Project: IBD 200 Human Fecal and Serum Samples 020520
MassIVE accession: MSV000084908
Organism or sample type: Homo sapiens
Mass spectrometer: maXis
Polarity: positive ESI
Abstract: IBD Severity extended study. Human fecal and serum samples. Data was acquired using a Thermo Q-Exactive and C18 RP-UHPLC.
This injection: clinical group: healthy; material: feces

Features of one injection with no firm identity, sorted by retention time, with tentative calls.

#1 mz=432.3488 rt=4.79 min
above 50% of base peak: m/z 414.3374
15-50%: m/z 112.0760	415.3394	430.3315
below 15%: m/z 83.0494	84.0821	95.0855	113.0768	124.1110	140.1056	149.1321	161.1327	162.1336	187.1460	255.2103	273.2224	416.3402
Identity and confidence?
[M+H]+ of C27H45NO3; a weak lead is CC1CNC2C(C)C3C(CC4C5CCC6CC(O)CCC6(C)C5CCC43C)OC2(O)C1 or something close to it. Likely class: Steroids and steroid derivatives. Estimated probability 0.51.
Ranked candidates for C27H45NO3 [M+H]+: CC1CNC2C(C)C3C(CC4C5CCC6CC(O)CCC6(C)C5CCC43C)OC2(O)C1 0.35; CC1CNC2(CC1O)OC1CC3C4CCC5CC(O)CCC5(C)C4CCC3(C)C1C2C 0.06; Peimine, CC1CCC2N(C1)CC1C3CC4C(CC(O)C5CC(O)CCC54C)C3CCC1C2(C)O 0.03; other 0.56
Peaks: 414.3374 C27H44NO2+ loss of H2O; 273.2224 C19H29O+ loss of C8H17NO2; 255.2103 C19H27+ loss of C8H19NO3; 161.1327 C12H17+; 112.0760 C6H10NO+; 95.0855 C7H11+; 83.0494 C5H7O+

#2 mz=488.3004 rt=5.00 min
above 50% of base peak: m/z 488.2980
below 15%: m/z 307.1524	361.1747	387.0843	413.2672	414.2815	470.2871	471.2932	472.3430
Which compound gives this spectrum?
Tentatively glycocholic acid, CC(CCC(=O)NCC(=O)O)C1CCC2C3C(O)CC4CC(O)CCC4(C)C3CC(O)C12C (C26H43NO6, [M+Na]+). Likely class: Steroids and steroid derivatives. A better scan would help confirm this. Estimated probability 0.58.
Ranked candidates for C26H43NO6 [M+Na]+: glycocholic acid, CC(CCC(=O)NCC(=O)O)C1CCC2C3C(O)CC4CC(O)CCC4(C)C3CC(O)C12C 0.58; CC(CCC(=O)NCC(=O)O)C1CCC2C3(O)CCC4CC(O)CCC4(C)C3CC(O)C12C 0.03; other 0.39
Peaks: 488.2980 precursor; 470.2871 C26H41NNaO5+ loss of H2O; 413.2672 C24H38NaO4+ loss of C2H5NO2; 307.1524 C15H24NaO5+ loss of C11H19NO

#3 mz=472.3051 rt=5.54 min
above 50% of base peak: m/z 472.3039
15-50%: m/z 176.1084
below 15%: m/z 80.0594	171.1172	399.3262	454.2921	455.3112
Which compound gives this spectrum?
[M+Na]+ of C26H43NO5; probably Glycoursodeoxycholic acid, CC(CCC(=O)NCC(=O)O)C1CCC2C3C(O)CC4CC(O)CCC4(C)C3CCC12C or a near isomer. Likely class: Steroids and steroid derivatives. A better scan would help confirm this. Estimated probability 0.87.
Ranked candidates for C26H43NO5 [M+Na]+: Glycoursodeoxycholic acid, CC(CCC(=O)NCC(=O)O)C1CCC2C3C(O)CC4CC(O)CCC4(C)C3CCC12C 0.18; Glycohyodeoxycholic acid, CC(CCC(=O)NCC(=O)O)C1CCC2C3CC(O)C4CC(O)CCC4(C)C3CCC12C 0.09; glycodeoxycholic acid, CC(CCC(=O)NCC(=O)O)C1CCC2C3CCC4CC(O)CCC4(C)C3CC(O)C12C 0.04; other 0.69
Peaks: 472.3039 precursor; 176.1084 C11H14NO+; 171.1172 C13H15+

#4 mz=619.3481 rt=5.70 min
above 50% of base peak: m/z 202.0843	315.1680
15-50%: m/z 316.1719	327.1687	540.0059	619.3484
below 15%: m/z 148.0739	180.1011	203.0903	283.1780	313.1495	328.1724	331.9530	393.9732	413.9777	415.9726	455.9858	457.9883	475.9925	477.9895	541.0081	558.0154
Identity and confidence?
Likely Stercobilinogen, CCC1C(=O)NC(Cc2[nH]c(Cc3[nH]c(CC4NC(=O)C(C)C4CC)c(C)c3CCC(=O)O)c(CCC(=O)O)c2C)C1C (C33H48N4O6, [M+Na]+). Estimated probability 0.71.
Ranked candidates for C33H48N4O6 [M+Na]+: Stercobilinogen, CCC1C(=O)NC(Cc2[nH]c(Cc3[nH]c(CC4NC(=O)C(C)C4CC)c(C)c3CCC(=O)O)c(CCC(=O)O)c2C)C1C 0.71; other 0.29
Peaks: 619.3484 precursor; 327.1687 C17H24N2NaO3+; 202.0843 C10H13NNaO2+; 148.0739 C7H11NNaO+

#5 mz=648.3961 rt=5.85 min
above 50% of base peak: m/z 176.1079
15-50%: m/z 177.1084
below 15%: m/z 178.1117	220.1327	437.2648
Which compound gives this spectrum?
Best ion formula, uncertain: C32H58NO12+. Estimated probability 0.79.
Peaks: 176.1079 C11H14NO+

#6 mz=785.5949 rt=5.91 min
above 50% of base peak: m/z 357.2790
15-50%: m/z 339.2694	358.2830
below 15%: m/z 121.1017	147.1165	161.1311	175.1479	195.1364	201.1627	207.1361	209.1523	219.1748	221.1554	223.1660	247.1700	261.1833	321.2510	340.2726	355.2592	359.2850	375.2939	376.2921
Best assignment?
The ion is C48H81O8+. A better scan would help confirm this. Estimated probability 0.97.
Ranked candidates for C24H40O4 [2M+H]+: Deoxycholic acid, CC(CCC(=O)O)C1CCC2C3CCC4CC(O)CCC4(C)C3CC(O)C12C 0.30; other 0.70
Peaks: 357.2790 C24H37O2+; 339.2694 C24H35O+

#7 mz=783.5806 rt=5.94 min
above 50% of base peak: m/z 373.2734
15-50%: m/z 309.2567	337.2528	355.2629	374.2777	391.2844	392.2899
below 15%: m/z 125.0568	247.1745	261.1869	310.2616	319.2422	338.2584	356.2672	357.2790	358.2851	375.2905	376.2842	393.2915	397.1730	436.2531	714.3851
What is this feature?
[M+H]+ of C48H78O8; a weak lead is CC(CCC(=O)O)C1CCC2C3C(O)CC4CC(OC(=O)CCC(C)C5CCC6C7C(O)CC8CC(O)CCC8(C)C7CC(O)C56C)CCC4(C)C3CCC12C or something close to it. A better scan would help confirm this. Estimated probability 0.51.
Ranked candidates for C48H78O8 [M+H]+: CC(CCC(=O)O)C1CCC2C3C(O)CC4CC(OC(=O)CCC(C)C5CCC6C7C(O)CC8CC(O)CCC8(C)C7CC(O)C56C)CCC4(C)C3CCC12C 0.27; CC(CCC(=O)OC1CCC2(C)C(C1)CC(O)C1C2CC(O)C2(C)C(C(C)CCC(=O)O)CCC12)C1CCC2C3CCC4CC(O)CCC4(C)C3CC(O)C12C 0.07; CC(CCC(=O)OC1CCC2(C)C(C1)CC(O)C1C2CC(O)C2(C)C(C(C)CCC(=O)O)CCC12)C1CCC2C3C(O)CC4CC(O)CCC4(C)C3CCC12C 0.05; other 0.61
Peaks: 391.2844 C24H39O4+; 373.2734 C24H37O3+; 357.2790 C24H37O2+; 355.2629 C24H35O2+; 337.2528 C24H33O+

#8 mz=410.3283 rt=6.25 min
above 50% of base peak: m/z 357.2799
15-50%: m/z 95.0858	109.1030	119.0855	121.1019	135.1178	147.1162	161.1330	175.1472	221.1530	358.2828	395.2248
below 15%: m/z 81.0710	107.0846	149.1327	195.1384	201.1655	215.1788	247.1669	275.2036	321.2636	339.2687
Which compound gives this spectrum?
[M+NH4]+ of C24H40O4; probably Deoxycholic acid, CC(CCC(=O)O)C1CCC2C3CCC4CC(O)CCC4(C)C3CC(O)C12C or a near isomer. A better scan would help confirm this. Estimated probability 0.84.
Ranked candidates for C24H40O4 [M+NH4]+: Deoxycholic acid, CC(CCC(=O)O)C1CCC2C3CCC4CC(O)CCC4(C)C3CC(O)C12C 0.13; Hyodeoxycholic acid, CC(CCC(=O)O)C1CCC2C3CC(O)C4CC(O)CCC4(C)C3CCC12C 0.10; ChenoDeoxyCholic acid, CC(CCC(=O)O)C1CCC2C3C(O)CC4CC(O)CCC4(C)C3CCC12C 0.07; CC1CCC2(C)C(C1)CC(O)C1C3CCC(C(C)CCC(=O)O)C3C(O)CC12 0.06; CC(CCC(=O)O)C1CCC2C3CCC4CC(O)CCC4(C)C3C(O)CC12C 0.04; other 0.60
Peaks: 357.2799 C24H37O2+ loss of 2 H2O + NH3; 339.2687 C24H35O+ loss of H9NO3; 195.1384 C12H19O2+; 161.1330 C12H17+; 149.1327 C11H17+; 135.1178 C10H15+; 121.1019 C9H13+; 119.0855 C9H11+; 95.0858 C7H11+; 81.0710 C6H9+

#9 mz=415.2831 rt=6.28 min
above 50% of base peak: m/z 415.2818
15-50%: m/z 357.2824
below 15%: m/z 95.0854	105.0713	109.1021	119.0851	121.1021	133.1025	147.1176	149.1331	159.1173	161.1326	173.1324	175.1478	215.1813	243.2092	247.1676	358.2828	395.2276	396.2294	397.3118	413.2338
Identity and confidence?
The ion is C24H40NaO4+. Likely class: Steroids and steroid derivatives. May be an in-source fragment. Estimated probability 1.00.
Peaks: 415.2818 precursor; 247.1676 C14H24NaO2+ loss of C10H16O2; 175.1478 C13H19+; 173.1324 C13H17+; 161.1326 C12H17+; 159.1173 C12H15+; 149.1331 C11H17+; 147.1176 C11H15+; 133.1025 C10H13+; 121.1021 C9H13+; 119.0851 C9H11+; 109.1021 C8H13+; 95.0854 C7H11+

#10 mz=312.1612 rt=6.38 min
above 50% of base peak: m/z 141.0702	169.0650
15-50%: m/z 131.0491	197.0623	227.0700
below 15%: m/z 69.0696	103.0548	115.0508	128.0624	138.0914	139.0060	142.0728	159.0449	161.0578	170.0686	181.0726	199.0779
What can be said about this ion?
Likely Piperettine, O=C(C=CC=CC=Cc1ccc2c(c1)OCO2)N1CCCCC1 (C19H21NO3, [M+H]+). Likely class: Benzodioxoles. Estimated probability 0.70.
Ranked candidates for C19H21NO3 [M+H]+: Piperettine, O=C(C=CC=CC=Cc1ccc2c(c1)OCO2)N1CCCCC1 0.70; other 0.30
Peaks: 227.0700 C14H11O3+ (piece *C(=O)C=CC=CC=Cc1ccc2c(c1)OCO2); 169.0650 C12H9O+ loss of C7H13NO2; 141.0702 C11H9+ loss of C8H13NO3; 138.0914 C8H12NO+ (piece *C=CC(=O)N1CCCCC1); 131.0491 C9H7O+ loss of C10H15NO2; 103.0548 C8H7+

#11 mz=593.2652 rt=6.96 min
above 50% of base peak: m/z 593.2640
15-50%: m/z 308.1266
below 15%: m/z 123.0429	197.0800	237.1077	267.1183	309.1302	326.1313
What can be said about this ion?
The ion is C34H38N2NaO6+. A better scan would help confirm this. Estimated probability 0.94.
Peaks: 593.2640 precursor; 308.1266 C17H19NNaO3+; 267.1183 C21H15+; 237.1077 C8H17N2O6+; 197.0800 C8H14NaO4+; 123.0429 C5H8NaO2+

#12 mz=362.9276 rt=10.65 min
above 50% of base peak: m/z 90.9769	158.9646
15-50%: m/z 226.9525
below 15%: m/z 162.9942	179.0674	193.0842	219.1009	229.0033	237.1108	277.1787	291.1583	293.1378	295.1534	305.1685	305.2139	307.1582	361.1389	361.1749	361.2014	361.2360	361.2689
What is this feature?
Reads as inorganic or metal-containing ion. Estimated probability 0.80.

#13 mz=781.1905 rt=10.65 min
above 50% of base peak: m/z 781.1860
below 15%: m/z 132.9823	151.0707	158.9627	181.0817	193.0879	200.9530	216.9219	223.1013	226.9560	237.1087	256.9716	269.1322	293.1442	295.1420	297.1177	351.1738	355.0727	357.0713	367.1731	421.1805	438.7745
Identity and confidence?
Reads as siloxane background ion. A better scan would help confirm this. Estimated probability 0.93.

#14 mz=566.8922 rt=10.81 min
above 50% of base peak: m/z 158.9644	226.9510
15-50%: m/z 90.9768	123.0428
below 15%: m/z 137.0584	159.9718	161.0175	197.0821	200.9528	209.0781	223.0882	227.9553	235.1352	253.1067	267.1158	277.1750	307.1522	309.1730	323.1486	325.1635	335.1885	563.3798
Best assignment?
Reads as inorganic or metal-containing ion. A better scan would help confirm this. Estimated probability 0.70.

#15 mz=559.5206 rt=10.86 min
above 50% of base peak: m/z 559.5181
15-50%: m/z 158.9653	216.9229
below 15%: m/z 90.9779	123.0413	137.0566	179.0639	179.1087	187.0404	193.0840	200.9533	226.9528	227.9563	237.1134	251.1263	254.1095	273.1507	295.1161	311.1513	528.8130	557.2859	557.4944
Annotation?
Reads as inorganic or metal-containing ion. A better scan would help confirm this. Estimated probability 0.78.
